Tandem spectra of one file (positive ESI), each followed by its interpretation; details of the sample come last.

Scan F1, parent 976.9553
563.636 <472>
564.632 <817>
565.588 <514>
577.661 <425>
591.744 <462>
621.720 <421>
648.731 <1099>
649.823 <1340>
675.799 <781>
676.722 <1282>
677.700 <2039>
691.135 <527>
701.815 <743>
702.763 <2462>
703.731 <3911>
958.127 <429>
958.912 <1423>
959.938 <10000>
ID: Best ion formula, uncertain: C63H124NO5+. The selected precursor is its M+2 isotope peak. Retention time: 74.1 min.

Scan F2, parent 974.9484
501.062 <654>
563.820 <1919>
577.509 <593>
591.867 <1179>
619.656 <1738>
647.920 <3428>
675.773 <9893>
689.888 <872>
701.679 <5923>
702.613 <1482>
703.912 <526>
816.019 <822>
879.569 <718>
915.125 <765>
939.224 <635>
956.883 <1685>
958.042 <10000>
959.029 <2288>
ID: Best ion formula, uncertain: C63H124NO5+. Retention time: 74.2 min.

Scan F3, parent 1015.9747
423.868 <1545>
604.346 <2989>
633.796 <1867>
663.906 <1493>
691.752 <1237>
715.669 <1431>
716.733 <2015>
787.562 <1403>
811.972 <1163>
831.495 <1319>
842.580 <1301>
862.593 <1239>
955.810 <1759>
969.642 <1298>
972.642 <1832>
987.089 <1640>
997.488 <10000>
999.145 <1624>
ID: Best ion formula, uncertain: C65H127N2O5+. Another ion of the same compound would help confirm this. Retention time: 74.2 min.

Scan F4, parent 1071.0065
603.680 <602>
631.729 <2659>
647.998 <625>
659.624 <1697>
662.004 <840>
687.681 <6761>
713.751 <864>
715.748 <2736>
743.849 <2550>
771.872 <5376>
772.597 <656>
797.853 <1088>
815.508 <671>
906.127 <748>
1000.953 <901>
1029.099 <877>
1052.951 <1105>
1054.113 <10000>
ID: Best ion formula, uncertain: C69H132NO6+. Retention time: 74.2 min.

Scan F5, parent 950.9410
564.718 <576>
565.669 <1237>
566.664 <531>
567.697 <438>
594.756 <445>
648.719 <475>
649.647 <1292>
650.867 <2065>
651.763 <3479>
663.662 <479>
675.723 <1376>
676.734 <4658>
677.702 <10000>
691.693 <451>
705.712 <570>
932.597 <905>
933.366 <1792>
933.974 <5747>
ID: Best ion formula, uncertain: C61H122NO5+. The selected precursor is its M+2 isotope peak. Confidence 0.62. Retention time: 74.2 min.

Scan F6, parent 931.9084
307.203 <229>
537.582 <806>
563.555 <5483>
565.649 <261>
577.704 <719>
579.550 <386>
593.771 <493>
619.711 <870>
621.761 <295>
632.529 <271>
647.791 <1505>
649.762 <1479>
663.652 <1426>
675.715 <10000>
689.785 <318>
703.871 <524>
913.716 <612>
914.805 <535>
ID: Best ion formula, uncertain: C61H119O5+. Another ion of the same compound would help confirm this. Much of the strong signal is not assigned to this ion. Retention time: 74.3 min.

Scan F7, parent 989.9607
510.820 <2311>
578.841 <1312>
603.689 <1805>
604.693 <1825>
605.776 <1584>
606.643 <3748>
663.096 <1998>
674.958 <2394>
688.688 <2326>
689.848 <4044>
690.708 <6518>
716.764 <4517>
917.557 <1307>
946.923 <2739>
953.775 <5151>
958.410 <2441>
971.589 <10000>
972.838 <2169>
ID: Best ion formula, uncertain: C63H125N2O5+. Another ion of the same compound would help confirm this. Retention time: 74.3 min.

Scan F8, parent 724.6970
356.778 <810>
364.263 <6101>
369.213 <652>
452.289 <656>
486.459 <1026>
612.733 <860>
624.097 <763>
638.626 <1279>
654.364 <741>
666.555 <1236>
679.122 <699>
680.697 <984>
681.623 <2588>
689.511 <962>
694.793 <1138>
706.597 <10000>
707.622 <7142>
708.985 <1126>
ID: Best ion formula, uncertain: C49H90NO2+. Retention time: 74.4 min.

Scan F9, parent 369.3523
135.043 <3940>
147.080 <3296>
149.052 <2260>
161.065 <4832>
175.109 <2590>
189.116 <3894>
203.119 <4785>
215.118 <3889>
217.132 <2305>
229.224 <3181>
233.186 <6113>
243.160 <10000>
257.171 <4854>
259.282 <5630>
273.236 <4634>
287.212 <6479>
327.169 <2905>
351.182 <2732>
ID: Ion formula C27H45+; adduct and structure open. This scan alone may not settle the call. Much of the strong signal is not assigned to this ion. Retention time: 74.4 min.

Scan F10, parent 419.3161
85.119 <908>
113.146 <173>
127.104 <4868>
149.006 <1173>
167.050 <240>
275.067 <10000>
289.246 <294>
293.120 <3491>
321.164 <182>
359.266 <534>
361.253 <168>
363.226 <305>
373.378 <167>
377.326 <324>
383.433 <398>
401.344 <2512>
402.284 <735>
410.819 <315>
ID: Ion formula C26H43O4+; adduct and structure open. This scan alone may not settle the call. Much of the strong signal is not assigned to this ion. Retention time: 74.5 min.

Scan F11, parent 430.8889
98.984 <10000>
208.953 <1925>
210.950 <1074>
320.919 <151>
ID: Likely inorganic or metal-containing ion. Confidence 0.80. Retention time: 74.5 min.

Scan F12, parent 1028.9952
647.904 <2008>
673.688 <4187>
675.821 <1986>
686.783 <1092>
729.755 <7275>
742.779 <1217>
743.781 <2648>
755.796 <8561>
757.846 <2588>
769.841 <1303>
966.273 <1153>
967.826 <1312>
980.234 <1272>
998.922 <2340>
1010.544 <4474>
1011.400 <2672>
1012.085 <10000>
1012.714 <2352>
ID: Best ion formula, uncertain: C67H130NO5+. This scan alone may not settle the call. Retention time: 74.7 min.

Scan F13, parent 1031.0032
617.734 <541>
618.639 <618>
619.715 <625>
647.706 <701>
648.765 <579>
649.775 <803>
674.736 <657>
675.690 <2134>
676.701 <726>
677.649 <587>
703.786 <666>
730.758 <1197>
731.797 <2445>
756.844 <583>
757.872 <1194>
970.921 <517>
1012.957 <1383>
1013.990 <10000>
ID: Best ion formula, uncertain: C67H130NO5+. The selected precursor is its M+2 isotope peak. Retention time: 74.7 min.

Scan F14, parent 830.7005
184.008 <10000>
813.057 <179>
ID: Best ion formula, uncertain: C48H97NO7P+. This scan alone may not settle the call. Retention time: 74.8 min.

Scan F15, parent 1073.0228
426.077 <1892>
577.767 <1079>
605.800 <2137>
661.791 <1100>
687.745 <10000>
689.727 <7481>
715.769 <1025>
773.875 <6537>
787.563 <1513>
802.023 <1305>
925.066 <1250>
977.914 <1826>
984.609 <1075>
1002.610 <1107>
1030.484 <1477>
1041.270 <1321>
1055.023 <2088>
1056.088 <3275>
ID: Best ion formula, uncertain: C69H134NO6+. Retention time: 74.8 min.

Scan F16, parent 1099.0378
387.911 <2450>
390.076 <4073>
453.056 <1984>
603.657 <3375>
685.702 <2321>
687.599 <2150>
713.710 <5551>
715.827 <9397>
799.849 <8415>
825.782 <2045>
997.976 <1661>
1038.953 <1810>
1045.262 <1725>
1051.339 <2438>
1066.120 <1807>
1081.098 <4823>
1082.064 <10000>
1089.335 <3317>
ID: Best ion formula, uncertain: C71H136NO6+. Retention time: 74.8 min.

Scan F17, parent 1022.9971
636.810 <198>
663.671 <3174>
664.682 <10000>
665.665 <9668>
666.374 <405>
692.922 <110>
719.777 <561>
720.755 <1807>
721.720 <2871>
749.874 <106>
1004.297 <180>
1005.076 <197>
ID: Ion formula C65H130NO6+; adduct and structure open. The selected precursor is its M+2 isotope peak. Retention time: 75.0 min.

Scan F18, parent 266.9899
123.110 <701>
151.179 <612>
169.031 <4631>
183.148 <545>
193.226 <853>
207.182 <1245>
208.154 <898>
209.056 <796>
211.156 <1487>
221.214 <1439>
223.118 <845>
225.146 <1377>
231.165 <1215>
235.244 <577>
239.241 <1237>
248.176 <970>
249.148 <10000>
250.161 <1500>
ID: Likely inorganic or metal-containing ion. This scan alone may not settle the call. Confidence 0.78. Retention time: 75.0 min.

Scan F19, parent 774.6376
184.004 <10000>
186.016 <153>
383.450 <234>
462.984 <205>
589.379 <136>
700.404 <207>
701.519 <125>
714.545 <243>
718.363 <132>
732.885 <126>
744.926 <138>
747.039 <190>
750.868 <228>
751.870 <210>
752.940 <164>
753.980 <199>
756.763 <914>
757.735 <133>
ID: Best ion formula, uncertain: C44H89NO7P+. This scan alone may not settle the call. Retention time: 75.1 min.

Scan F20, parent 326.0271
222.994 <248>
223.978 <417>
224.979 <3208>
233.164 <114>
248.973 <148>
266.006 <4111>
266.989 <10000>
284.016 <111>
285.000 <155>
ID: Likely inorganic or metal-containing ion. This scan alone may not settle the call. Confidence 0.78. Retention time: 75.1 min.

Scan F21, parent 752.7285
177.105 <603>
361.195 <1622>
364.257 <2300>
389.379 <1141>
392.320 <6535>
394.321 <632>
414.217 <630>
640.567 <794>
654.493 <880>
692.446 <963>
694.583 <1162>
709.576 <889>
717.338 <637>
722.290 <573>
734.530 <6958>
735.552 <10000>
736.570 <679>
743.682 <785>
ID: Best ion formula, uncertain: C51H94NO2+. Retention time: 75.1 min.

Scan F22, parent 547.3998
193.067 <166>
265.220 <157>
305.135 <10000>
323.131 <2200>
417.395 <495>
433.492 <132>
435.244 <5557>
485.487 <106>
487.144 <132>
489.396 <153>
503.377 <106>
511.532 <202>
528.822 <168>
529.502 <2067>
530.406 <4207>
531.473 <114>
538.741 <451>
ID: Ion formula C33H55O6+; adduct and structure open. This scan alone may not settle the call. Much of the strong signal is not assigned to this ion. Retention time: 75.2 min.

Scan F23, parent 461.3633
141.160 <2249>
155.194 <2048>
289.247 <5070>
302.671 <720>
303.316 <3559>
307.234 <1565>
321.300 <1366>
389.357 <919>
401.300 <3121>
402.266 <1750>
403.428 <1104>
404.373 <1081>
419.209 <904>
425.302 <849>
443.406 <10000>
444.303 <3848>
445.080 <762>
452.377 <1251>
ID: Best ion formula, uncertain: C29H49O4+. This scan alone may not settle the call. Much of the strong signal is not assigned to this ion. Retention time: 75.2 min.

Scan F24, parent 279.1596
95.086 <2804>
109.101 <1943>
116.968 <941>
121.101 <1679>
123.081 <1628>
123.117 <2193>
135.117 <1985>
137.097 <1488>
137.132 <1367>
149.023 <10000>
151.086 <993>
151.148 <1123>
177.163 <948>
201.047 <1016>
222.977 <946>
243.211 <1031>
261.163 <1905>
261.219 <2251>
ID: Likely formula C16H22O4 ([M+H]+, ion C16H23O4+). Confidence 0.91. Retention time: 75.2 min.
Ranked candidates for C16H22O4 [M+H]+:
  Dibutyl phthalate, CCCCOC(=O)c1ccccc1C(=O)OCCCC, p=0.30
  Diisobutyl phthalate, CC(C)COC(=O)c1ccccc1C(=O)OCC(C)C, p=0.10
  MEHP, CCCCC(CC)COC(=O)c1ccccc1C(=O)O, p=0.04
  none of these, p=0.56
Peak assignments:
  95.086: C7H11+
  109.101: C8H13+
  121.101: C9H13+
  123.081: C8H11O+
  123.117: C9H15+
  135.117: C10H15+
  137.132: C10H17+
  149.023: C8H5O3+
  151.148: C11H19+
  177.163: C13H21+

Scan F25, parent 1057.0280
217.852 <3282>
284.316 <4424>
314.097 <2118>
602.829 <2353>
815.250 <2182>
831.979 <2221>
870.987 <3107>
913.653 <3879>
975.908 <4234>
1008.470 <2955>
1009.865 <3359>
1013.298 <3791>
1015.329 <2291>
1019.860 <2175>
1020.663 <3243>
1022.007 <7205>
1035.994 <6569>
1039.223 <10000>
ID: Best ion formula, uncertain: C69H134NO5+. This scan alone may not settle the call. Retention time: 75.3 min.

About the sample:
Species: Homo sapiens
Instrument: LTQ Orbitrap Velos
Study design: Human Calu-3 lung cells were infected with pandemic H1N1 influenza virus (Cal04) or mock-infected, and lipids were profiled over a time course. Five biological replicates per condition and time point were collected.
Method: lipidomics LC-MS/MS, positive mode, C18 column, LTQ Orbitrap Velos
Strain: Calu-3
Time: 12 h
Extract: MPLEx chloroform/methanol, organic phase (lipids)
Treatment: pandemic H1N1 influenza virus (Cal04)
Material: cultured lung cells, lipid extract
Study: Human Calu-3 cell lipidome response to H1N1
